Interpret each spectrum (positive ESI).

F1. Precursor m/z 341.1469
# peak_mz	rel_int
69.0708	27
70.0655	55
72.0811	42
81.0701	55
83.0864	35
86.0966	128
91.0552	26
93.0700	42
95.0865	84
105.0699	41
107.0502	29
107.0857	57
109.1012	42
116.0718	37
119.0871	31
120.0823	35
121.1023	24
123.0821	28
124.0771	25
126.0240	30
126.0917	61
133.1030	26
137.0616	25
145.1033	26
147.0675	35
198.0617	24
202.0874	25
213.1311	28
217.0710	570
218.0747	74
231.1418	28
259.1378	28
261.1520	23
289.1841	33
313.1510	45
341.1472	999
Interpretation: Best ion formula, uncertain: C17H22N2NaO4+. This scan alone may not settle the call. Confidence 0.76. RT = 184 s.
Fragment ions: 341.1472 C17H22N2NaO4+ (precursor); 313.1510 C16H22N2NaO3+ (loss of CO); 217.0710 C10H12NNaO3+•; 202.0874 C12H12NO2+; 126.0917 C7H12NO+; 109.1012 C8H13+; 107.0857 C8H11+; 105.0699 C8H9+; 95.0865 C7H11+; 93.0700 C7H9+; 91.0552 C7H7+; 86.0966 C5H12N+; 83.0864 C6H11+; 81.0701 C6H9+; 72.0811 C4H10N+; 70.0655 C4H8N+; 69.0708 C5H9+

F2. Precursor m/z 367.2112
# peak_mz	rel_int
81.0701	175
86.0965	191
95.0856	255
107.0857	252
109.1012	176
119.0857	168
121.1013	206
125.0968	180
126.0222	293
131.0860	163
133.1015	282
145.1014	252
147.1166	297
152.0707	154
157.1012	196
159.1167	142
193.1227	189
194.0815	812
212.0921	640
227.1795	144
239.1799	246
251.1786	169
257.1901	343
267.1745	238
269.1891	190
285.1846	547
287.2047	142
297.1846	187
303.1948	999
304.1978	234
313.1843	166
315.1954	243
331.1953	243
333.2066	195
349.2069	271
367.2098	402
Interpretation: Losses from the precursor: CH2O2 + H2O to 303.1948. Low-mass fragments fit 159.1167 C12H15+, 157.1012 C12H13+, 152.0707 C8H10NO2+, 147.1166 C11H15+, 145.1014 C11H13+, 133.1015 C10H13+, 131.0860 C10H11+, 125.0968 C8H13O+, 121.1013 C9H13+, 119.0857 C9H11+, 109.1012 C8H13+, 107.0857 C8H11+, 95.0856 C7H11+, 86.0965 C5H12N+, 81.0701 C6H9+. No formula scored well. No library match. RT = 184 s

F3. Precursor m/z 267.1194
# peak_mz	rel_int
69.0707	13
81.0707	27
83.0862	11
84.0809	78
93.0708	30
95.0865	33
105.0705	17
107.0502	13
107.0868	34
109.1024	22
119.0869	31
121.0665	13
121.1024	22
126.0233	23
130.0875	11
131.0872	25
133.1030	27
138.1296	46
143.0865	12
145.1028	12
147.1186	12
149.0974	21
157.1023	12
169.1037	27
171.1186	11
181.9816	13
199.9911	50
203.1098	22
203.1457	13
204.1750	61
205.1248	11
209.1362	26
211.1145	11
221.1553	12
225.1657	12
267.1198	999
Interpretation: Low-mass fragments fit 105.0705 C8H9+, 83.0862 C6H11+, 81.0707 C6H9+, 69.0707 C5H9+. No formula scored well. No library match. RT = 185 s

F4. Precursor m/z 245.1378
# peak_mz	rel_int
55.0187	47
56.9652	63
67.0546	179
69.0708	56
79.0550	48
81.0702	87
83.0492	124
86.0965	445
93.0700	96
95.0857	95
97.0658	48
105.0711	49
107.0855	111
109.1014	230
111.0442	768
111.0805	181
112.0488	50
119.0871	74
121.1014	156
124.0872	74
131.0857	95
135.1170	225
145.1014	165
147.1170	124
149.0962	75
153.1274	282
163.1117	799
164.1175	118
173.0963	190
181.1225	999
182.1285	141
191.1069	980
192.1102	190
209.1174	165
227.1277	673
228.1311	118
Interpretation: Losses from the precursor: H2O to 227.1277, 2 H2O to 209.1174, 3 H2O to 191.1069, CH2O2 + H2O to 181.1225. Low-mass fragments fit 147.1170 C11H15+, 145.1014 C11H13+, 135.1170 C10H15+, 131.0857 C10H11+, 121.1014 C9H13+, 111.0805 C7H11O+, 111.0442 C6H7O2+, 109.1014 C8H13+, 107.0855 C8H11+, 95.0857 C7H11+, 93.0700 C7H9+, 86.0965 C5H12N+, 83.0492 C5H7O+, 81.0702 C6H9+, 69.0708 C5H9+, 67.0546 C5H7+. No formula scored well. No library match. RT = 185 s

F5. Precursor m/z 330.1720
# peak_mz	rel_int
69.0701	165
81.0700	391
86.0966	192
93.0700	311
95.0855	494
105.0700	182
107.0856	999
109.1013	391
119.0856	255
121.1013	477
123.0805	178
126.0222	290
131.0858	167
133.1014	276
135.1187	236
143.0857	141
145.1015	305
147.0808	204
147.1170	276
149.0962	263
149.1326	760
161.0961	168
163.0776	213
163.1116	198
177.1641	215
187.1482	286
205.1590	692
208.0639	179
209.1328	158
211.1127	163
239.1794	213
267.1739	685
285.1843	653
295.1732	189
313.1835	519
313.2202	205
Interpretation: Best ion formula, uncertain: C16H28NO4S+. This scan alone may not settle the call. Confidence 0.76. RT = 186 s.
Fragment ions: 211.1127 C15H15O+; 208.0639 C7H14NO4S+; 205.1590 C14H21O+; 187.1482 C14H19+; 177.1641 C13H21+; 163.1116 C11H15O+; 161.0961 C11H13O+; 149.1326 C11H17+; 149.0962 C10H13O+; 147.1170 C11H15+; 147.0808 C10H11O+; 145.1015 C11H13+; 143.0857 C11H11+; 133.1014 C10H13+; 131.0858 C10H11+; 126.0222 C2H8NO3S+; 123.0805 C8H11O+; 121.1013 C9H13+; 119.0856 C9H11+; 109.1013 C8H13+; 107.0856 C8H11+; 105.0700 C8H9+; 95.0855 C7H11+; 93.0700 C7H9+; 86.0966 C5H12N+; 81.0700 C6H9+; 69.0701 C5H9+

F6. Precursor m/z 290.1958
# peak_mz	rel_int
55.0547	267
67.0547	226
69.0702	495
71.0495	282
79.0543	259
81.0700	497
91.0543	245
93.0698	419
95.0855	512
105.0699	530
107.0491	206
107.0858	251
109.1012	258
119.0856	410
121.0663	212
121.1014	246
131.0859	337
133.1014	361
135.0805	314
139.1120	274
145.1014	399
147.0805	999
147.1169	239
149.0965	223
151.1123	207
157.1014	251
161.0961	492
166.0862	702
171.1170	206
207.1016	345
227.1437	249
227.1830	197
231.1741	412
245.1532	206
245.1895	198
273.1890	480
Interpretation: C14H28NO5+; most likely C14H24O5 as [M+NH4]+. No structure assigned. This scan alone may not settle the call. Confidence 0.82. RT = 186 s.
Fragment ions: 171.1170 C13H15+; 161.0961 C11H13O+; 157.1014 C12H13+; 151.1123 C10H15O+; 149.0965 C10H13O+; 147.1169 C11H15+; 147.0805 C10H11O+; 145.1014 C11H13+; 139.1120 C9H15O+; 135.0805 C9H11O+; 133.1014 C10H13+; 131.0859 C10H11+; 121.1014 C9H13+; 119.0856 C9H11+; 109.1012 C8H13+; 107.0858 C8H11+; 107.0491 C7H7O+; 105.0699 C8H9+; 95.0855 C7H11+; 93.0698 C7H9+; 91.0543 C7H7+; 81.0700 C6H9+; 79.0543 C6H7+; 71.0495 C4H7O+; 69.0702 C5H9+; 67.0547 C5H7+; 55.0547 C4H7+

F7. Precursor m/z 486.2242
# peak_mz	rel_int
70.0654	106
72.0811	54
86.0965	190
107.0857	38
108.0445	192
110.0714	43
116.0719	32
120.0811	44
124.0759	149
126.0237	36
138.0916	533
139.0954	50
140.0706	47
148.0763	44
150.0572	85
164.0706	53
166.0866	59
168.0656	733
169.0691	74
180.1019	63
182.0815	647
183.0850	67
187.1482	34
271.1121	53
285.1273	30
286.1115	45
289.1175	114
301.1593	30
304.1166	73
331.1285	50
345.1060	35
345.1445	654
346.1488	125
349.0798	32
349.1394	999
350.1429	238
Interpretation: Low-mass fragments fit 138.0916 C8H12NO+, 124.0759 C7H10NO+, 108.0445 C6H6NO+, 86.0965 C5H12N+, 72.0811 C4H10N+, 70.0654 C4H8N+. Tentative formulas, best first: C25H32N3O7+, score 0.09. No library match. RT = 187 s

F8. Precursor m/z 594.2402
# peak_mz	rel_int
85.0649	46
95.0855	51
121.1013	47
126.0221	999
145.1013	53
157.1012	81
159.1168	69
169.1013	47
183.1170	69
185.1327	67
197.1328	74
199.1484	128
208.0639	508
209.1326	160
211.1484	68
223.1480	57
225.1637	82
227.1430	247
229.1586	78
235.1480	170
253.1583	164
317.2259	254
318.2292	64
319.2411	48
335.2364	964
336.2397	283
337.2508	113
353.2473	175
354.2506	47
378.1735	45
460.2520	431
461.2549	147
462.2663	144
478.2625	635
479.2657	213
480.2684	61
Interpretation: C26H44NO10S2+; most likely C26H43NO10S2 as [M+H]+. No structure assigned. Class: Steroids and steroid derivatives. Confidence 0.75. RT = 187 s.
Fragment ions: 478.2625 C22H40NO10+; 460.2520 C22H38NO9+; 378.1735 C20H28NO4S+; 353.2473 C24H33O2+; 335.2364 C24H31O+; 319.2411 C24H31+; 317.2259 C24H29+; 253.1583 C18H21O+; 235.1480 C18H19+; 229.1586 C16H21O+; 227.1430 C16H19O+; 225.1637 C17H21+; 223.1480 C17H19+; 211.1484 C16H19+; 209.1326 C16H17+; 208.0639 C7H14NO4S+; 199.1484 C15H19+; 197.1328 C15H17+; 185.1327 C14H17+; 183.1170 C14H15+; 169.1013 C13H13+; 159.1168 C12H15+; 157.1012 C12H13+; 145.1013 C11H13+; 126.0221 C2H8NO3S+; 121.1013 C9H13+; 95.0855 C7H11+; 85.0649 C5H9O+

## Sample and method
Organism or sample type: Mus musculus
MS platform: Q-Exactive
Preparation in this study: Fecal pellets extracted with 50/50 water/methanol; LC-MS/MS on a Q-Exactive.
Genotype: LDLR knockout
Extract: 50/50 water/methanol
Treatment: intermittent hypoxia (IHH)
Medium: high-fat diet
Dose: 4 weeks
Material: feces
Cage: 9
Latitude and longitude as deposited: 32.84 N, 117.26 W
Time: collection 2
Setting: In chamber
Project: Mouse Fecal Metabolites
Tags: Mouse, Fecal, Feces
